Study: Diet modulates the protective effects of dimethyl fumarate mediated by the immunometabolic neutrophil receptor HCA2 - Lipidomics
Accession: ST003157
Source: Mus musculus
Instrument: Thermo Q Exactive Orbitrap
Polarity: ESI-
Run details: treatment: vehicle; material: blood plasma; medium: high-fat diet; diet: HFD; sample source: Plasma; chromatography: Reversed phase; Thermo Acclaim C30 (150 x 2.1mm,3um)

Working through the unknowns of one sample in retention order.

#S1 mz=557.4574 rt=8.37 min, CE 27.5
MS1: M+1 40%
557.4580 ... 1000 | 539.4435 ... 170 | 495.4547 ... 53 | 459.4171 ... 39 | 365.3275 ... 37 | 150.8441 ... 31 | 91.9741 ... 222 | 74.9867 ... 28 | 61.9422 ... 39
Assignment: The ion is C36H61O4-. A better scan would help confirm this.

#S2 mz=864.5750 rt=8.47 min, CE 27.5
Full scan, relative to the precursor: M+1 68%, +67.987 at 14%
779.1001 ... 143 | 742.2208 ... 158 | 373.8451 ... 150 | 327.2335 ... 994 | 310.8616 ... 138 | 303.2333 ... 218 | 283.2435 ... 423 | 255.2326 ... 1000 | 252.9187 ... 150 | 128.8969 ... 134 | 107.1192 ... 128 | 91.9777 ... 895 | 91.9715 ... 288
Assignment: Best ion formula, uncertain: C48H83NO10P-.

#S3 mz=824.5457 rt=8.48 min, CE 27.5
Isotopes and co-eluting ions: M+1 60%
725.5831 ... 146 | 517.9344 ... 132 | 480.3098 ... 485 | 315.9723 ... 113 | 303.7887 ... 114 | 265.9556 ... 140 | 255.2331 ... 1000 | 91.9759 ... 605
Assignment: A weak lead: PC 36:5, C44H78NO8P, [M+HCOO]-.

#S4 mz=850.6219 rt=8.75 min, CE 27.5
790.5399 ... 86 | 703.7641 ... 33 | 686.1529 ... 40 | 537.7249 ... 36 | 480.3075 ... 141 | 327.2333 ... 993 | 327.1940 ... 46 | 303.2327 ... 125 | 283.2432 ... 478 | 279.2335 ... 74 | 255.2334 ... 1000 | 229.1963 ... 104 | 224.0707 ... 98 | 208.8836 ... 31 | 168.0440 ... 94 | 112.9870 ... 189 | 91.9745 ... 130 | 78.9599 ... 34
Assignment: A weak lead: SM 42:6;O2, C47H85N2O6P, [M+HCOO]-. What was isolated is the M+1 isotope of that ion. The spectrum may be mixed.

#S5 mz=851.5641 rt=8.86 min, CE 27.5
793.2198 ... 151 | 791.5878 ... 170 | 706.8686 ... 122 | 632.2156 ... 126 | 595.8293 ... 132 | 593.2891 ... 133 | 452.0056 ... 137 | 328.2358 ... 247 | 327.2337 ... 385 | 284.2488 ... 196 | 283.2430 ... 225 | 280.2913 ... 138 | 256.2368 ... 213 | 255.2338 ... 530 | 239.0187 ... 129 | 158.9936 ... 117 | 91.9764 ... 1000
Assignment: Likely the lipid PC 38:6 (C46H80NO8P, [M+HCOO]-). What was isolated is the M+1 isotope of that ion.

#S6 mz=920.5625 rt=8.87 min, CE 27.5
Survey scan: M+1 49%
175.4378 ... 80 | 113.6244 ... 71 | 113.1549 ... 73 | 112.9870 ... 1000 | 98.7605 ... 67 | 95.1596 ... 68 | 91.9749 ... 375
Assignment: The ion is C48H84NNaO12P-. Another ion of the same compound would help confirm this.

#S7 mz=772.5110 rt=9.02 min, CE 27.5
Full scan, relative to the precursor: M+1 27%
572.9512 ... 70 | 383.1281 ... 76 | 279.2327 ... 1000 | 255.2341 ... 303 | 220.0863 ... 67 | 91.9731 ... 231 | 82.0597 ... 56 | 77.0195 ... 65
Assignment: Likely the lipid PS 35:2 (C41H76NO10P, [M-H]-).

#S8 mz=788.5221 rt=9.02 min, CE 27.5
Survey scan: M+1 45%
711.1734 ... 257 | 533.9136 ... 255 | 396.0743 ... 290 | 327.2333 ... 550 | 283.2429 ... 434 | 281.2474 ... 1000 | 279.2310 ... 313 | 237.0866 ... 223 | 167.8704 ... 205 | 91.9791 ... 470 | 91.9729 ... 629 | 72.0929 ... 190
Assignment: Ion C45H75NO8P-, likely [M-H]- of C45H76NO8P; structure open.

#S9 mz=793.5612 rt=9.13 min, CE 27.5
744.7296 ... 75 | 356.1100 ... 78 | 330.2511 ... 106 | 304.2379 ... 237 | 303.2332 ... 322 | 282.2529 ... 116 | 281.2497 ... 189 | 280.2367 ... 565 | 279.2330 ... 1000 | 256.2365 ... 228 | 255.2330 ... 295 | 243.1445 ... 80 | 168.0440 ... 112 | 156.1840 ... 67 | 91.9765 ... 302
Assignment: [M-H]- of C45H80NO8P; a weak lead is PE-NMe2(20:4(8Z,11Z,14Z,17Z)/18:1(11Z)), CCC=CCC=CCC=CCC=CCCCCCCC(=O)OCC(COP(=O)(O)OCCN(C)C)OC(=O)CCCCCCCCCC=CCCCCCC or something close to it. What was isolated is the M+1 isotope of that ion. The spectrum may be mixed.

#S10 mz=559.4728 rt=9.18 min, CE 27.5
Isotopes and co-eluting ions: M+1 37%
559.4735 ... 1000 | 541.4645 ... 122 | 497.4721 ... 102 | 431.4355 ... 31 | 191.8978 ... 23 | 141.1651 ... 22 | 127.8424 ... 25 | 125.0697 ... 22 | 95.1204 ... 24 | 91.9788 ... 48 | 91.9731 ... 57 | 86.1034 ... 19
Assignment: Mass differences fit H2O to 541.4645. The ion is C36H63O4-. A better scan would help confirm this.

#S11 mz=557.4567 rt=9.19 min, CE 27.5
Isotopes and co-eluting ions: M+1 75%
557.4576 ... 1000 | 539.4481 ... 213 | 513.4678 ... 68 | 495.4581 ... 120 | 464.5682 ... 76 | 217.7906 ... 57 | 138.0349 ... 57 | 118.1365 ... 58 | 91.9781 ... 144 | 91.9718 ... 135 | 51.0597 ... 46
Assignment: Mass differences fit H2O to 539.4481, CO2 to 513.4678. Low-mass fragments fit 118.1365 C5H16N3-. No formula scored well. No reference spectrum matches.

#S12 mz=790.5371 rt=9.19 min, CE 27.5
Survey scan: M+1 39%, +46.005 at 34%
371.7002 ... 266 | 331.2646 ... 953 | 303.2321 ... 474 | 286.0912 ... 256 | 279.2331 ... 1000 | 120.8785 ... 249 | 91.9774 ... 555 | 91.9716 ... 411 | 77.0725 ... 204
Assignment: Likely the lipid PE 38:3 (C43H80NO8P, [M+Na-2H]-). Another ion of the same compound would help confirm this.

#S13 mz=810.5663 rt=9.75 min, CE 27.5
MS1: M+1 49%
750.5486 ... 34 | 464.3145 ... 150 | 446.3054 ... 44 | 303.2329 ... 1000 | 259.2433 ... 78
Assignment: Fragment formulas: 464.3145 C23H47NO6P-, 303.2329 C20H31O2-. A weak lead: PC O-36:5, C44H80NO7P, [M+HCOO]-.

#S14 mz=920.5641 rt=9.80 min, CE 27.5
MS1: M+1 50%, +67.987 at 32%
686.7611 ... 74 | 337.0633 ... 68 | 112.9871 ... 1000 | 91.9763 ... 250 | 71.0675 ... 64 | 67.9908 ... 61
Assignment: Best ion formula, uncertain: C48H84NNaO12P-. Another ion of the same compound would help confirm this.

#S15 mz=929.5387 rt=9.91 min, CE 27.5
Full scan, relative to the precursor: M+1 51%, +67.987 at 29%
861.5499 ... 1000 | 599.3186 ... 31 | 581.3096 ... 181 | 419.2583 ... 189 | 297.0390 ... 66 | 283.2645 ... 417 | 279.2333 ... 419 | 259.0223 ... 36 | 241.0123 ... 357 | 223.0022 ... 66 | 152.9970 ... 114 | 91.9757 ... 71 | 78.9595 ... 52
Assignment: Best ion formula, uncertain: C48H82O15P-. A better scan would help confirm this.

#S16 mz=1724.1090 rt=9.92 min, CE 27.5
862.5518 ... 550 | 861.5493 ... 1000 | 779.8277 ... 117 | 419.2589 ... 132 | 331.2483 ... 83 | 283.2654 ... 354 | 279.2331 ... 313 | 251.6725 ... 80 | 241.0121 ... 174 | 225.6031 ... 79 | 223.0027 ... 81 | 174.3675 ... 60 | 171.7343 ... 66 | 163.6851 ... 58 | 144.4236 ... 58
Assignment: The ion is C90H165O26P2-. Another ion of the same compound would help confirm this. Much of the strong signal is not assigned to this ion.

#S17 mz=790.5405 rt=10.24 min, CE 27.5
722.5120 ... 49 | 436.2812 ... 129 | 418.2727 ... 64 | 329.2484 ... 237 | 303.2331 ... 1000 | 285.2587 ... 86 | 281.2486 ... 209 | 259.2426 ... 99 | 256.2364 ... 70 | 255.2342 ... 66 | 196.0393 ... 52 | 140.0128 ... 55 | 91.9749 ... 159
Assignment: Likely the lipid PE 38:3 (C43H80NO8P, [M+Na-2H]-). Another ion of the same compound would help confirm this. The spectrum may be mixed.

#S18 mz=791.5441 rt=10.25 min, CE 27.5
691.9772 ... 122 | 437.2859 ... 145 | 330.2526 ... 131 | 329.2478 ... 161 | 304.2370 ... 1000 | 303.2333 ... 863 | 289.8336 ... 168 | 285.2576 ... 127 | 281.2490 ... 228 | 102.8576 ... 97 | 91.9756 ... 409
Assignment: Best ion formula, uncertain: C45H77NO8P-. What was isolated is the M+1 isotope of that ion. The spectrum may be mixed.

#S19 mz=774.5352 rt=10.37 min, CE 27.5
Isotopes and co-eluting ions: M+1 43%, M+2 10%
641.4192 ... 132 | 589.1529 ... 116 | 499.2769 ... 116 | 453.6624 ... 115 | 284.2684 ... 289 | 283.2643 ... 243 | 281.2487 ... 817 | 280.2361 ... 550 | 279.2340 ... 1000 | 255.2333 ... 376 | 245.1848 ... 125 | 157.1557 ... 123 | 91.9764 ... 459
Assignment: Best ion formula, uncertain: C42H78O10P-.

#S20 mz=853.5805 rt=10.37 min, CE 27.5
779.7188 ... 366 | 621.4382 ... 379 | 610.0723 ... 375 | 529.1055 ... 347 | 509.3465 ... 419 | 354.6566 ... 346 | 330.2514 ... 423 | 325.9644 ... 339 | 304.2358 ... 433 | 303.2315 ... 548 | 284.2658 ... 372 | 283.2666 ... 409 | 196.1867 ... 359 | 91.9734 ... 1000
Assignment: Best ion formula, uncertain: C47H83NO10P-. What was isolated is the M+1 isotope of that ion.

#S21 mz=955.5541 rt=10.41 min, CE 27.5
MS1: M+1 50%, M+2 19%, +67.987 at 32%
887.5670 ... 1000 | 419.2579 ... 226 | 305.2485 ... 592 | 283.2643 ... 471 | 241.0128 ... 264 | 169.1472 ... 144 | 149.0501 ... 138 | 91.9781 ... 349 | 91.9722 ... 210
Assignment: Likely the lipid PI 38:3 (C47H85O13P, [M-H+HCOONa]-). Another ion of the same compound would help confirm this.

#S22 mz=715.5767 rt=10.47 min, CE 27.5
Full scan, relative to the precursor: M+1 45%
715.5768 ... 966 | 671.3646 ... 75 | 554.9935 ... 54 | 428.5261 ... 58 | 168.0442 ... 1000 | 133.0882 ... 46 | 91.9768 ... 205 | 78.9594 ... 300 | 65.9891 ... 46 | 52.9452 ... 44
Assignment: Fragment formulas: 168.0442 C4H11NO4P-, 78.9594 O3P-. Likely the lipid SM 35:1;O2 (C40H81N2O6P, [M-H]-).

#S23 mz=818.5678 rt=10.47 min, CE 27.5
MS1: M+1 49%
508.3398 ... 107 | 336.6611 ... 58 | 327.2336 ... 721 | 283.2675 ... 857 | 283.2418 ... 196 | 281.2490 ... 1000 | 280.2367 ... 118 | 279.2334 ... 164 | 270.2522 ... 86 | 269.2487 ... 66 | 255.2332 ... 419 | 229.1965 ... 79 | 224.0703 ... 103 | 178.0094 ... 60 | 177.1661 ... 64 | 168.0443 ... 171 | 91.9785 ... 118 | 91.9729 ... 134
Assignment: Ion C47H81NO8P-, likely [M-H]- of C47H82NO8P; structure open. Class: Glycerophospholipids.
Structure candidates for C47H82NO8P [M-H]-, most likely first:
- CCC=CCC=CCC=CCC=CCC=CCC=CCCC(=O)OC(COC(=O)CCCCCCCCCCCCCCCCC)COP(=O)(O)OCCN(C)C (0.18)
- CCC=CCC=CCC=CCC=CCC=CCC=CCCC(=O)OCC(COP(=O)(O)OCCN(C)C)OC(=O)CCCCCCCCCCCCCCCCC (0.18)
- something else (0.64)

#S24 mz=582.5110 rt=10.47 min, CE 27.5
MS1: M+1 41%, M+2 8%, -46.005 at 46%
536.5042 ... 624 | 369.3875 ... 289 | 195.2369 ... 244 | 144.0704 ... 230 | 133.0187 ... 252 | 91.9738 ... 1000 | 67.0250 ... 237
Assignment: Mass differences fit CH2O2 to 536.5042. Best ion formula, uncertain: C35H68NO5-.

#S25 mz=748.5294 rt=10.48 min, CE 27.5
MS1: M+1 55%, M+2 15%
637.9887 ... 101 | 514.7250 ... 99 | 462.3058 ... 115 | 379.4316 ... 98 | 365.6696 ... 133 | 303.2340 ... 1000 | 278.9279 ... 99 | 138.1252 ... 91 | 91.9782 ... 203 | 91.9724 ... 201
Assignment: Fragment formulas: 379.4316 C27H55-, 303.2340 C20H31O2-. Ion C43H75NO7P-, likely [M-H]- of C43H76NO7P; structure open. Class: Glycerophospholipids.
